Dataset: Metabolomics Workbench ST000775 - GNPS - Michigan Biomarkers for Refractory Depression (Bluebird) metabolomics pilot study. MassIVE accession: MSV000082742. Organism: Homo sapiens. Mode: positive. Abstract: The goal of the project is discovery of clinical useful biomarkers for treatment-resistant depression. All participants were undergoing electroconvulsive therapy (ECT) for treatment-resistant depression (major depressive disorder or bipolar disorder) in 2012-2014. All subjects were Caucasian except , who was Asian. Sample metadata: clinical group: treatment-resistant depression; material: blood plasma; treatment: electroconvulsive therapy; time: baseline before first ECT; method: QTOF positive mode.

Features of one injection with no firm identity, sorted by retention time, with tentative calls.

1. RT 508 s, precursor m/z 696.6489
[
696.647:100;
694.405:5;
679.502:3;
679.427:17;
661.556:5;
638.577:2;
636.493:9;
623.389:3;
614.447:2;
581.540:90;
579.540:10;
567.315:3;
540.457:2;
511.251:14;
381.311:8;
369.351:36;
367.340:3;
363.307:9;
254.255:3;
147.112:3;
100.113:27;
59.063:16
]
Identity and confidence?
Candidate ion formulas, none certain: C43H86NO5+ (score 0.56, explains 46%). Assuming C43H86NO5+: main product ions: 369.351 C27H45+, 363.307 C27H39+.

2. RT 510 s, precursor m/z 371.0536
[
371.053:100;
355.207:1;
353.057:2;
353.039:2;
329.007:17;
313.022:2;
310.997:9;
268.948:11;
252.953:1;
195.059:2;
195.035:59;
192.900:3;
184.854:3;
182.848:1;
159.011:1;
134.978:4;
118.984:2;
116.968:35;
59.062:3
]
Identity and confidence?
Reads as metal adduct ion.

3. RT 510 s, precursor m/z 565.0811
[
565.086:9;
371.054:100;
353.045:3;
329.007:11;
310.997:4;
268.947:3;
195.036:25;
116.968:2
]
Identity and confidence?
Candidate ion formulas, none certain: C27H22N2O8PS+ (score 0.11, explains 100%).

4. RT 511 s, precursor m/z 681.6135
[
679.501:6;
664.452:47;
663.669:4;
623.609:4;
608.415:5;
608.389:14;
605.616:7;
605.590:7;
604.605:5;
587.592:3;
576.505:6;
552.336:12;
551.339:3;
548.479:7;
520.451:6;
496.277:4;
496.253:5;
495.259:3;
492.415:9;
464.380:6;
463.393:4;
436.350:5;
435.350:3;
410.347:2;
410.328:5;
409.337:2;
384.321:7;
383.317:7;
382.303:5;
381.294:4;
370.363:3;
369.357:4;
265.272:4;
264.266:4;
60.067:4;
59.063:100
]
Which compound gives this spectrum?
The ion is C41H81N2O5+. Another ion of the same compound would help confirm this.

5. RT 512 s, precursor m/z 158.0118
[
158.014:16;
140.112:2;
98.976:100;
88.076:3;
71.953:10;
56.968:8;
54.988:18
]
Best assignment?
Reads as inorganic or metal-containing ion.

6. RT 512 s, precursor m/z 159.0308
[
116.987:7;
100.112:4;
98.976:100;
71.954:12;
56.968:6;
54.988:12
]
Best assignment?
Reads as inorganic or metal-containing ion.

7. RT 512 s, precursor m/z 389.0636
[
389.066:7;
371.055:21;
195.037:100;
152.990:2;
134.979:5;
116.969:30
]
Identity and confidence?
The ion at 195.037 would be the monomer if this is a proton-bound dimer. Neutral losses: H2O to 371.055.

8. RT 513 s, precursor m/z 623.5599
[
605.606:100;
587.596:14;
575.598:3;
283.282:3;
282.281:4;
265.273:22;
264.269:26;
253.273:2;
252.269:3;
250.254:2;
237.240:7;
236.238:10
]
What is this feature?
The ion is C39H75O5+. Much of the strong signal is not assigned to this ion.

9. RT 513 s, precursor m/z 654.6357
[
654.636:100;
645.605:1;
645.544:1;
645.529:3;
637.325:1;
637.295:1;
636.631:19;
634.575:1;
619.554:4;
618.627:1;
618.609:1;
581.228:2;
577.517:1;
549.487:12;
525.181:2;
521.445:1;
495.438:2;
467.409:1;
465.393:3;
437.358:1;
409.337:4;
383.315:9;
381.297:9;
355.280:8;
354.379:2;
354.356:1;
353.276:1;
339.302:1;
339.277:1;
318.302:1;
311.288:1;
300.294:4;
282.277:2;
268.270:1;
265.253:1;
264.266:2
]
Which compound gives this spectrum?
Ion formula probably C41H84NO4+. This scan alone may not settle the call.

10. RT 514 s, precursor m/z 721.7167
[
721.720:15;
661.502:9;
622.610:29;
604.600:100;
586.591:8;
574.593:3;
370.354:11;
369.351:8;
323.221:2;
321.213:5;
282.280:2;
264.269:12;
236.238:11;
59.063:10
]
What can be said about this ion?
Candidate ion formulas, none certain: C51H93O+ (score 0.09, explains 34%); C46H93N2O3+ (score 0.09, explains 33%).

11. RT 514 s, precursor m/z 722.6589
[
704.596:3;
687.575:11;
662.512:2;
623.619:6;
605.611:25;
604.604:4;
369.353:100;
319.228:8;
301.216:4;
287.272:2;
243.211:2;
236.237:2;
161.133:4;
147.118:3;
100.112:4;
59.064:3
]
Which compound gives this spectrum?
Candidate ion formulas, none certain: C45H88NO5+ (score 0.24, explains 74%).

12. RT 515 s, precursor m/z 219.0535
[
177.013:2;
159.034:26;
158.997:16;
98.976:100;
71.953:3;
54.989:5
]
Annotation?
Reads as metal adduct ion.

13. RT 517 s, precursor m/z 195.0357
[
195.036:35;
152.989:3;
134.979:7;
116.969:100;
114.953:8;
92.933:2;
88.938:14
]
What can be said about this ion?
Reads as inorganic or metal-containing ion.

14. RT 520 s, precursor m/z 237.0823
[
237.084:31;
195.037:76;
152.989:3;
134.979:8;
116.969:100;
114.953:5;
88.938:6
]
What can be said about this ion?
Likely calcium adduct ion: CaC8H21O3S+.

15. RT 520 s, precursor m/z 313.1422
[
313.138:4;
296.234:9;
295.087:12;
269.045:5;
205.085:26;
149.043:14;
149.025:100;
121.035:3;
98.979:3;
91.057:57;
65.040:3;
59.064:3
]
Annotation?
The ion is C19H21O4+. This scan alone may not settle the call.
